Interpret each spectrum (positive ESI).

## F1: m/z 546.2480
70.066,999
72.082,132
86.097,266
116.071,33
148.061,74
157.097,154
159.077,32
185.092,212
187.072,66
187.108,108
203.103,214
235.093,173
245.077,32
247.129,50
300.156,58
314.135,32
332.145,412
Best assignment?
By mass alone: 157.097 C7H13N2O2+, 86.097 C5H12N+. Commonly read as 86.097 (leucine or isoleucine immonium), though other structures fit. Retention time: 70 s.

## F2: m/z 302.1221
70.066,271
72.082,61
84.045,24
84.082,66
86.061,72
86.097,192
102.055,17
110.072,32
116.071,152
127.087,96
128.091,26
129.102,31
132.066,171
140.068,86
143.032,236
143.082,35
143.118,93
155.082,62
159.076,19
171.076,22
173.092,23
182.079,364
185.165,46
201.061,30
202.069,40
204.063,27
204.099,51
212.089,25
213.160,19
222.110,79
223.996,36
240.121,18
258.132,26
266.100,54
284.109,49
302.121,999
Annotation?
[M+Na]+ of C11H21NO7; a weak lead is CC(C)C(NC(C=O)C(O)C(O)C(O)CO)C(=O)O or something close to it. (p = 0.58). Retention time: 45 s.
Candidates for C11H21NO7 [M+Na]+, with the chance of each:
  CC(C)C(NC(C=O)C(O)C(O)C(O)CO)C(=O)O 0.31
  CC(C)C(NC1OC(CO)C(O)C(O)C1O)C(=O)O 0.04
  not listed 0.65
Peak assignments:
  70.066 C4H8N+
  72.082 C4H10N+
  84.045 C4H6NO+
  84.082 C5H10N+
  86.061 C4H8NO+
  86.097 C5H12N+
  102.055 C4H8NO2+
  116.071 C5H10NO2+
  132.066 C5H10NO3+
  140.068 C5H11NNaO2+
  143.032 C4H8NaO4+
  182.079 C7H13NNaO3+
  202.069 C6H13NNaO5+
  212.089 C8H15NNaO4+ (C3H6O3 lost)
  222.110 C10H17NNaO3+ (CH4O4 lost)
  240.121 C10H19NNaO4+ (CH2O3 lost)
  258.132 C10H21NNaO5+ (CO2 lost)
  302.121 C11H21NNaO7+ precursor

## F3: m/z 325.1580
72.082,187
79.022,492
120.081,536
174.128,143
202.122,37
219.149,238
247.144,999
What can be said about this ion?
Ranked ion formulas (unconfirmed): C16H25N2O3S+ (83% of fragment height). If right, neutral C16H24N2O3S, [M+H]+. Assuming C16H25N2O3S+: assigned ions: 247.144 C14H19N2O2+, 219.149 C13H19N2O+, 174.128 C12H16N+, 120.081 C8H10N+, 79.022 C2H7OS+, 72.082 C4H10N+. Retention time: 351 s.

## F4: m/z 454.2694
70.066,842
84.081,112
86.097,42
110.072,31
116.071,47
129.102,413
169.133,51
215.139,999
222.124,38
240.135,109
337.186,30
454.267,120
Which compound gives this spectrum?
By mass alone: 129.102 C6H13N2O+, 84.081 C5H10N+. Retention time: 68 s.

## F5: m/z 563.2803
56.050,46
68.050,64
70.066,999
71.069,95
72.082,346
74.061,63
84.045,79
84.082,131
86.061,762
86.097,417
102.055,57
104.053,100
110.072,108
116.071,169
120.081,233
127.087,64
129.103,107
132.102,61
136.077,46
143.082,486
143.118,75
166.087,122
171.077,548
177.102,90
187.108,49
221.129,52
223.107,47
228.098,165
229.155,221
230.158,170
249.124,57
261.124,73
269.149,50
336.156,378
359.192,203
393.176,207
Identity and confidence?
By mass alone: 171.077 C7H11N2O3+, 143.118 C7H15N2O+, 143.082 C6H11N2O2+, 132.102 C6H14NO2+, 129.103 C6H13N2O+, 127.087 C6H11N2O+, 120.081 C8H10N+, 116.071 C5H10NO2+, 110.072 C5H8N3+, 102.055 C4H8NO2+, 86.097 C5H12N+, 86.061 C4H8NO+, 84.082 C5H10N+, 84.045 C4H6NO+, 74.061 C3H8NO+, 72.082 C4H10N+, 68.050 C4H6N+. Commonly read as 120.081 (phenylalanine immonium), 86.097 (leucine or isoleucine immonium), though other structures fit. Retention time: 269 s.

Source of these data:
Source: Bacteroides vulgatus
Instrument: Q Exactive
Strain: ATCC 8482
Time: 24 h
Treatment: chemical mixture added
Extract: methanol-water 4:1
Method: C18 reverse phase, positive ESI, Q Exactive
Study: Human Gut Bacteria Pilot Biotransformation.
